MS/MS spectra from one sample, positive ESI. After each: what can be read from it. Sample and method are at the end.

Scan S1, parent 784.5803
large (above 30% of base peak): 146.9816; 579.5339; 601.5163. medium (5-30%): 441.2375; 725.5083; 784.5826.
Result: Tentative composition C42H84NNaO8P+. tR 1316 s.
Peaks:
- 784.5826: C42H84NNaO8P+ (precursor)
- 725.5083: C39H75NaO8P+ loss of C3H9N
- 441.2375: C21H39NaO6P+
- 146.9816: C2H5NaO4P+

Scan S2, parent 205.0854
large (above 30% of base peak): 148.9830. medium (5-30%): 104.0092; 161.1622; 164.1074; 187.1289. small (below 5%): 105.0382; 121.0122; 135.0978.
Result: Tentative composition C12H13O3+. This scan alone may not settle the call. Some main peaks are unassigned, so the spectrum may be mixed. tR 1419 s.

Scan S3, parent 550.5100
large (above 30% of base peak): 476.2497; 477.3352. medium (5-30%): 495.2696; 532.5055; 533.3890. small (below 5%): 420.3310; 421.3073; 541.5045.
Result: Tentative composition C35H66NO3+. The selected precursor is its M+2 isotope peak. tR 1397 s.

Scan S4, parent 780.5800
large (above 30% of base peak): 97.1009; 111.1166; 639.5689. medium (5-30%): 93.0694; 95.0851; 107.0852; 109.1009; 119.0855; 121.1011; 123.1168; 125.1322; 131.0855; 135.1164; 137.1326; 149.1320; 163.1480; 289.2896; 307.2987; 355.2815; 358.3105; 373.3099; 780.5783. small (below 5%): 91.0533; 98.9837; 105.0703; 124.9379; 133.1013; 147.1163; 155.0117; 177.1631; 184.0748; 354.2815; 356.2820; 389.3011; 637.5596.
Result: A weak lead: PE O-40:6, C45H80NO7P, [M+H]+. The selected precursor is its M+2 isotope peak. tR 1303 s.

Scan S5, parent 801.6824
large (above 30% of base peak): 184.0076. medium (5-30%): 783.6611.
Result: Tentative composition C46H94N2O6P+. tR 1427 s.

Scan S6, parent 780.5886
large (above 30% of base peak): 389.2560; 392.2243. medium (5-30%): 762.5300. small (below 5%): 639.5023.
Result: The ion is C45H83NO7P+. This scan alone may not settle the call. tR 1363 s.
Peaks:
- 389.2560: C23H35NO4+•

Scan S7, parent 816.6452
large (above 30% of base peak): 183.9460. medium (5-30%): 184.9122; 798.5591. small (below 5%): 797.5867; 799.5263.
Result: Tentative composition C46H91NO8P+. Some main peaks are unassigned, so the spectrum may be mixed. tR 1388 s.

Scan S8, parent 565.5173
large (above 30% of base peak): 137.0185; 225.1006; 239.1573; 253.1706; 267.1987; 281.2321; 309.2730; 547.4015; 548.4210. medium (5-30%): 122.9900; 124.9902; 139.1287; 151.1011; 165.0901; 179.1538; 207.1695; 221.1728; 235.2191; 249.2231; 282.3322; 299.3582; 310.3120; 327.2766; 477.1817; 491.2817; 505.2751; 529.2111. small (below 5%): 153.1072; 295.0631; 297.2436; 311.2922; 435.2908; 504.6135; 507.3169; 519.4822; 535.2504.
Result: Tentative composition C36H69O4+. tR 1420 s.

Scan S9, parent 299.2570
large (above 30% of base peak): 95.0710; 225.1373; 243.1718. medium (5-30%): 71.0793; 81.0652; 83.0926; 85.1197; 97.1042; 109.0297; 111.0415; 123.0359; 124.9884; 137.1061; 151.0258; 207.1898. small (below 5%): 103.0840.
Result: The ion is C18H35O3+. This scan alone may not settle the call. Some main peaks are unassigned, so the spectrum may be mixed. tR 1356 s.

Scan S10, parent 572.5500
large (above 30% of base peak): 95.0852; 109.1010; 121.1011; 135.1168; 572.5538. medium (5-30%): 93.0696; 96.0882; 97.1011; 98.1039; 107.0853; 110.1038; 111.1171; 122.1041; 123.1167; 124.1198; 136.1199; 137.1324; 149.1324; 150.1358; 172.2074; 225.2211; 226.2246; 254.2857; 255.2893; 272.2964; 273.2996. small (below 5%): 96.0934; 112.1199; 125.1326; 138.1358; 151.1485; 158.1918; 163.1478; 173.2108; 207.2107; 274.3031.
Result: Small ions: 163.1478 C12H19+, 151.1485 C11H19+, 149.1324 C11H17+, 137.1324 C10H17+, 135.1168 C10H15+, 125.1326 C9H17+, 123.1167 C9H15+, 121.1011 C9H13+, 111.1171 C8H15+, 109.1010 C8H13+, 107.0853 C8H11+, 97.1011 C7H13+, 95.0852 C7H11+, 93.0696 C7H9+. tR 1358 s.

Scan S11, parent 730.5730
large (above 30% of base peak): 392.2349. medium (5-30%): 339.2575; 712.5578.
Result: The ion is C41H81NO7P+. Class: Glycerophospholipids. This scan alone may not settle the call. tR 1379 s.
Peaks:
- 392.2349: C22H35NO3P+

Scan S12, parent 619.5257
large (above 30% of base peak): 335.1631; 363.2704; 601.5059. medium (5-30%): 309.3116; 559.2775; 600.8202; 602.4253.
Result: Tentative composition C37H72NaO5+. Another ion of the same compound would help confirm this. tR 1455 s.

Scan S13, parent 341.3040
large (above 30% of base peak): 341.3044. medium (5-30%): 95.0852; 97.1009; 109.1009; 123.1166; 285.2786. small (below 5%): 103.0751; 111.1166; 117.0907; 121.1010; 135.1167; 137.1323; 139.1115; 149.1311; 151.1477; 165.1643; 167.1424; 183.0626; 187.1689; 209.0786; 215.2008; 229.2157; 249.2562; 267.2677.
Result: Likely the lipid MG 18:0 (C21H42O4, [M+H-H2O]+). tR 1452 s.
Peaks:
- 341.3044: C21H41O3+ (precursor)
- 285.2786: C18H37O2+ loss of C3H4O
- 267.2677: C18H35O+ loss of C3H6O2
- 229.2157: C14H29O2+ loss of C7H12O
- 215.2008: C13H27O2+ loss of C8H14O
- 187.1689: C11H23O2+ loss of C10H18O
- 167.1424: C11H19O+ loss of C10H22O2
- 165.1643: C12H21+ loss of C9H20O3
- 151.1477: C11H19+ loss of C10H22O3
- 139.1115: C9H15O+
- 137.1323: C10H17+
- 135.1167: C10H15+
- 123.1166: C9H15+
- 121.1010: C9H13+
- 117.0907: C6H13O2+
- 111.1166: C8H15+
- 109.1009: C8H13+
- 103.0751: C5H11O2+
- 97.1009: C7H13+
- 95.0852: C7H11+

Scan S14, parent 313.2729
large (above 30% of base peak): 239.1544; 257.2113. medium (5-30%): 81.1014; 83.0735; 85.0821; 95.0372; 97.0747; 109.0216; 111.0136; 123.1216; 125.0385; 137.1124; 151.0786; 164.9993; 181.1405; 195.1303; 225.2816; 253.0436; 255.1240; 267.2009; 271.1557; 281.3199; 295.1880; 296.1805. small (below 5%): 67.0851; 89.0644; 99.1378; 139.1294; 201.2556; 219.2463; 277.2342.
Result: Tentative composition C19H37O3+. Some main peaks are unassigned, so the spectrum may be mixed. tR 1453 s.

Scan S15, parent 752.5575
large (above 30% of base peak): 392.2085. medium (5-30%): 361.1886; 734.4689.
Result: Tentative composition C43H79NO7P+. This scan alone may not settle the call. tR 1309 s.

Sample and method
Species: Homo sapiens
MS platform: LTQ Velos ETD
Run details: method: LC-MS/MS lipidomics, positive mode; clinical group: undiagnosed disease patient or relative; material: cerebrospinal fluid
Title: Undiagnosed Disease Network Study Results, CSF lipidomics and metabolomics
